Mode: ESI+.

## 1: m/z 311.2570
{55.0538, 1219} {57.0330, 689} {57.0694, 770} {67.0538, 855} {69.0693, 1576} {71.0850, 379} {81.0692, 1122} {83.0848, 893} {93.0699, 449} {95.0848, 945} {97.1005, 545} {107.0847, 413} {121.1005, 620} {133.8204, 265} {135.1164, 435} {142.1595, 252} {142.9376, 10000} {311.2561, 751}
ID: The ion is C19H35O3+. Much of the strong signal is not assigned to this ion. Observed at 1027 s.

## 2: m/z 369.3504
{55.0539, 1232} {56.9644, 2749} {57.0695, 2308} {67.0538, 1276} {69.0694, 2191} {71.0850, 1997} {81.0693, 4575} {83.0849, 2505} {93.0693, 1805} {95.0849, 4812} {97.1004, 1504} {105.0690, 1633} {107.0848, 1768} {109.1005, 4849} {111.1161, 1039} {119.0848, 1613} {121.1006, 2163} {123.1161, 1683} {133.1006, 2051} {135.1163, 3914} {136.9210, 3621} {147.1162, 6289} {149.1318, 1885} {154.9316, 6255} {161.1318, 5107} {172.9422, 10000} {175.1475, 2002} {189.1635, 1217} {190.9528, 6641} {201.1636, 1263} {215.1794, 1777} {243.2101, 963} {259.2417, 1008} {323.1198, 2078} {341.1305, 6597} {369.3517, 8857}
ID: Fragments with one fitting formula: 161.1318 C12H17+, 149.1318 C11H17+, 147.1162 C11H15+, 135.1163 C10H15+, 133.1006 C10H13+, 123.1161 C9H15+, 121.1006 C9H13+, 119.0848 C9H11+, 111.1161 C8H15+, 109.1005 C8H13+, 107.0848 C8H11+, 105.0690 C8H9+, 97.1004 C7H13+, 95.0849 C7H11+, 93.0693 C7H9+, 83.0849 C6H11+, 81.0693 C6H9+, 71.0850 C5H11+, 69.0694 C5H9+, 67.0538 C5H7+, 57.0695 C4H9+, 55.0539 C4H7+. Observed at 1028 s.

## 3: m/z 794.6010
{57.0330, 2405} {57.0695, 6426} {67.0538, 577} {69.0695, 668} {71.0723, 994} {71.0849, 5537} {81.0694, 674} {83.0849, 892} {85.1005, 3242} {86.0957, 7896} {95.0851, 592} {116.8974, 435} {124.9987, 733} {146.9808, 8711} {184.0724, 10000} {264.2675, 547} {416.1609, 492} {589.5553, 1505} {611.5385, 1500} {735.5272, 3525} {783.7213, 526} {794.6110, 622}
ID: Likely the lipid PC O-38:5 (C46H84NO7P, [M+H]+). This scan alone may not settle the call. Confidence 0.78. Observed at 1029 s.
Peaks: 735.5272 C43H76O7P+ (loss of C3H9N); 611.5385 C44H69N+•; 589.5553 C42H71N+•; 264.2675 C18H34N+; 184.0724 C5H15NO4P+; 124.9987 C2H6O4P+; 95.0851 C7H11+; 86.0957 C5H12N+; 85.1005 C6H13+; 83.0849 C6H11+; 81.0694 C6H9+; 71.0849 C5H11+; 69.0695 C5H9+; 67.0538 C5H7+; 57.0695 C4H9+; 57.0330 C3H5O+

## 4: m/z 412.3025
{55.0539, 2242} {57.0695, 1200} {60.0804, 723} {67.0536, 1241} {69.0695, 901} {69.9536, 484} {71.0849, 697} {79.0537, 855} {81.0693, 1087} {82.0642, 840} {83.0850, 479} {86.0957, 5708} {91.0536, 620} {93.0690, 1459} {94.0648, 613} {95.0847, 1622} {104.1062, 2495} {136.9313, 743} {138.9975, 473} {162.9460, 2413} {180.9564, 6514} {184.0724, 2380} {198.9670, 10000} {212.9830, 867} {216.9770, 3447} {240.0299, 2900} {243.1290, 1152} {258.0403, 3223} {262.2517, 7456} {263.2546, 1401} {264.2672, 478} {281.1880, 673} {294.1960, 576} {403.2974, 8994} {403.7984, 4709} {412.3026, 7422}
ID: Fragments with one fitting formula: 104.1062 C5H14NO+, 95.0847 C7H11+, 94.0648 C6H8N+, 93.0690 C7H9+, 91.0536 C7H7+, 86.0957 C5H12N+, 82.0642 C5H8N+, 81.0693 C6H9+, 79.0537 C6H7+, 71.0849 C5H11+, 69.0695 C5H9+, 67.0536 C5H7+, 60.0804 C3H10N+, 57.0695 C4H9+, 55.0539 C4H7+. Possible markers: 104.1062 (choline). Observed at 1029 s.

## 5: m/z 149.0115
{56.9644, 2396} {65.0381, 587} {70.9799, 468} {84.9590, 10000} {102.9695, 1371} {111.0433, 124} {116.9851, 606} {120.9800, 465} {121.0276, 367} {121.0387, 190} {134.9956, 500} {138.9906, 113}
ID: Likely calcium adduct ion: CaC3H9O4+. Confidence 0.72. Observed at 1029 s.

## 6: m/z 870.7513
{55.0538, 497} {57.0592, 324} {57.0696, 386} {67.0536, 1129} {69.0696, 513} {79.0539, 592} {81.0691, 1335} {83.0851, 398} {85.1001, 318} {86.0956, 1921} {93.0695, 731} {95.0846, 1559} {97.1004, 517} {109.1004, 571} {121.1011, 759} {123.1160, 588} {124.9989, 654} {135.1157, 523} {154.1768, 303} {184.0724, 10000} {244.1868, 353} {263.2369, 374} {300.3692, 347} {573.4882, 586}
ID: Fragments with one fitting formula: 135.1157 C10H15+, 123.1160 C9H15+, 109.1004 C8H13+, 97.1004 C7H13+, 95.0846 C7H11+, 93.0695 C7H9+, 86.0956 C5H12N+, 81.0691 C6H9+, 79.0539 C6H7+, 69.0696 C5H9+, 67.0536 C5H7+. Observed at 1030 s.

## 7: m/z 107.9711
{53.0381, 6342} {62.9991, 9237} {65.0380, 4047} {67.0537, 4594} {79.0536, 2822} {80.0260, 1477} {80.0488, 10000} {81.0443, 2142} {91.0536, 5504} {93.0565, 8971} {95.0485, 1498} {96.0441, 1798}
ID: Unassigned. Observed at 1030 s.

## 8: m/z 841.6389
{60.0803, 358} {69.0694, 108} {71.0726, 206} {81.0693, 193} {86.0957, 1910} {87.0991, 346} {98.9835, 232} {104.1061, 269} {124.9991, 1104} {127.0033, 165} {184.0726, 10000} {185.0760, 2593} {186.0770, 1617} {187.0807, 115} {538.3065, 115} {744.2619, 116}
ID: Tentative composition C47H90N2O8P+. Observed at 1030 s.
Peaks: 184.0726 C5H15NO4P+; 124.9991 C2H6O4P+; 86.0957 C5H12N+

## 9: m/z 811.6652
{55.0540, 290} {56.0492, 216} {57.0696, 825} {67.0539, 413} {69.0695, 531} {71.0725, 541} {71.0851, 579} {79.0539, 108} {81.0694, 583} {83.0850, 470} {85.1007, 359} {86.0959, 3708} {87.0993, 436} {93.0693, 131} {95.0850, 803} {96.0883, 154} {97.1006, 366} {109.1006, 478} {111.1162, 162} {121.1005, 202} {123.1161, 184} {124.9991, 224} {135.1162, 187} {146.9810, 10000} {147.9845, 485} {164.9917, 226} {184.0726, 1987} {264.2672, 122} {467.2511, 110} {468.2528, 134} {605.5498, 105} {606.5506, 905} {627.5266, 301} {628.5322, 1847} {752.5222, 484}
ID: The ion is C47H92N2O6P+. Observed at 1031 s.

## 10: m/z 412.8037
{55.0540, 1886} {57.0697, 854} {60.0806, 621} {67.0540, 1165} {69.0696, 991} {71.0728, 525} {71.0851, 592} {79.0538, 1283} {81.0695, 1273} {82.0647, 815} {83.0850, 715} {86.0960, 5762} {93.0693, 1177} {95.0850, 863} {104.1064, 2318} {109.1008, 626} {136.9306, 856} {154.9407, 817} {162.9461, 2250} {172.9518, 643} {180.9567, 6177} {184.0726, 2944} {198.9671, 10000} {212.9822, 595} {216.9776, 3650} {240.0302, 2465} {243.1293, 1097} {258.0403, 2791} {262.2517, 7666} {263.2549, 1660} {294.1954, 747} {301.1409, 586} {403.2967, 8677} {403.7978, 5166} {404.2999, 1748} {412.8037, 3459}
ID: Fragments with one fitting formula: 109.1008 C8H13+, 104.1064 C5H14NO+, 95.0850 C7H11+, 93.0693 C7H9+, 86.0960 C5H12N+, 83.0850 C6H11+, 82.0647 C5H8N+, 81.0695 C6H9+, 79.0538 C6H7+, 71.0851 C5H11+, 69.0696 C5H9+, 67.0540 C5H7+, 60.0806 C3H10N+, 57.0697 C4H9+, 55.0540 C4H7+. Possible markers: 104.1064 (choline). Observed at 1031 s.

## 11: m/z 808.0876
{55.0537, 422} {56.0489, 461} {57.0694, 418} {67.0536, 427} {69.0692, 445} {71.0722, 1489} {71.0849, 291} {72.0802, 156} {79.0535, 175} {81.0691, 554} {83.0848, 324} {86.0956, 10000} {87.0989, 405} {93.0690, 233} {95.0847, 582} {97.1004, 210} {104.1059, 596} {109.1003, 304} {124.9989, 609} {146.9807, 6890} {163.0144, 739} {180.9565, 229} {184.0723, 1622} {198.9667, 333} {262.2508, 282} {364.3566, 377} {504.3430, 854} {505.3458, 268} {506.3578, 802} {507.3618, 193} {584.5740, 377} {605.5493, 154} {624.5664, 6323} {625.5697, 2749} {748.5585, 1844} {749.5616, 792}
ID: Fragments with one fitting formula: 104.1059 C5H14NO+, 95.0847 C7H11+, 86.0956 C5H12N+, 81.0691 C6H9+. Observed at 1031 s.

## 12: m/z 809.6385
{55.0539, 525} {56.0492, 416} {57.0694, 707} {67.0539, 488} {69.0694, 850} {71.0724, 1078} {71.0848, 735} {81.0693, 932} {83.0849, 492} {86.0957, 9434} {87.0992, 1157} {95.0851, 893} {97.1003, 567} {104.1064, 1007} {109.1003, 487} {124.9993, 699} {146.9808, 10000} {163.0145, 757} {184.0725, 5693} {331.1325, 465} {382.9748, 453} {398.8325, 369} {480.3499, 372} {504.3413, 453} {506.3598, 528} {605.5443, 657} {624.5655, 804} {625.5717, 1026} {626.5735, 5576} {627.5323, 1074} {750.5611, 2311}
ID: Likely the lipid SM 40:2;O2 (C45H89N2O6P, [M+Na]+). The selected precursor is its M+2 isotope peak. Confidence 0.70. Observed at 1032 s.

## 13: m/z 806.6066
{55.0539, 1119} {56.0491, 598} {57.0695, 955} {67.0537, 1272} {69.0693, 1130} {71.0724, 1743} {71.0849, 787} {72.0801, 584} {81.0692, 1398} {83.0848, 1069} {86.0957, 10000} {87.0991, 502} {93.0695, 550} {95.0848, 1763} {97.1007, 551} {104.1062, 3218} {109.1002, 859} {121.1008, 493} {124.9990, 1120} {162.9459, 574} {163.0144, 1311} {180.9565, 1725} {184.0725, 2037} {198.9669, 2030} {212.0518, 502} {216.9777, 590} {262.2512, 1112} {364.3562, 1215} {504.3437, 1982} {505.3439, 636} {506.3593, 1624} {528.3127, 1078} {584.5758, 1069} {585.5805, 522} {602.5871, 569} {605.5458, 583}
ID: Fragments with one fitting formula: 109.1002 C8H13+, 104.1062 C5H14NO+, 97.1007 C7H13+, 95.0848 C7H11+, 93.0695 C7H9+, 86.0957 C5H12N+, 83.0848 C6H11+, 81.0692 C6H9+, 72.0801 C4H10N+, 71.0849 C5H11+, 69.0693 C5H9+, 67.0537 C5H7+, 57.0695 C4H9+, 56.0491 C3H6N+, 55.0539 C4H7+. Possible markers: 104.1062 (choline). Observed at 1032 s.

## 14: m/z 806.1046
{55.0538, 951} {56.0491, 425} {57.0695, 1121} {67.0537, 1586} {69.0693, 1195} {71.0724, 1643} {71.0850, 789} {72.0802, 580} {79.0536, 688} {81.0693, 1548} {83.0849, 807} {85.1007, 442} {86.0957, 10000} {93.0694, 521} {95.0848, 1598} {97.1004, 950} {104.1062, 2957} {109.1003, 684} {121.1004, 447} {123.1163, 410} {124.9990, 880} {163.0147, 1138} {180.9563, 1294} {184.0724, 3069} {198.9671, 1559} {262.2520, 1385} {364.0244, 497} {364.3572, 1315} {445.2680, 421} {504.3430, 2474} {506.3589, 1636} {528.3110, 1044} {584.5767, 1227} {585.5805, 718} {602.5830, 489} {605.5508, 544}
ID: Fragments with one fitting formula: 109.1003 C8H13+, 104.1062 C5H14NO+, 97.1004 C7H13+, 95.0848 C7H11+, 93.0694 C7H9+, 86.0957 C5H12N+, 83.0849 C6H11+, 81.0693 C6H9+, 79.0536 C6H7+, 72.0802 C4H10N+, 71.0850 C5H11+, 69.0693 C5H9+, 67.0537 C5H7+, 57.0695 C4H9+, 55.0538 C4H7+. Possible markers: 104.1062 (choline). Observed at 1032 s.

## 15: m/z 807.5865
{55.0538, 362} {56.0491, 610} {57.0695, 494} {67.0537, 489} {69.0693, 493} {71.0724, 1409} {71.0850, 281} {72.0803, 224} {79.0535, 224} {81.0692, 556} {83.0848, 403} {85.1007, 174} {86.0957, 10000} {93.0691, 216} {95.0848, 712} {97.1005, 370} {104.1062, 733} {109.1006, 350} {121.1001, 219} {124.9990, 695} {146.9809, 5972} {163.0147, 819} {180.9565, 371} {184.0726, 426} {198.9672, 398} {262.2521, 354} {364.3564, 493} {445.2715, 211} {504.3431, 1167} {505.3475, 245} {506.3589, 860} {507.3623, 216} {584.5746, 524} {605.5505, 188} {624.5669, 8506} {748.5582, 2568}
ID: Fragments with one fitting formula: 104.1062 C5H14NO+, 95.0848 C7H11+, 86.0957 C5H12N+, 81.0692 C6H9+, 56.0491 C3H6N+. Observed at 1032 s.

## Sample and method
MS platform: Orbitrap Fusion Lumos
Sample: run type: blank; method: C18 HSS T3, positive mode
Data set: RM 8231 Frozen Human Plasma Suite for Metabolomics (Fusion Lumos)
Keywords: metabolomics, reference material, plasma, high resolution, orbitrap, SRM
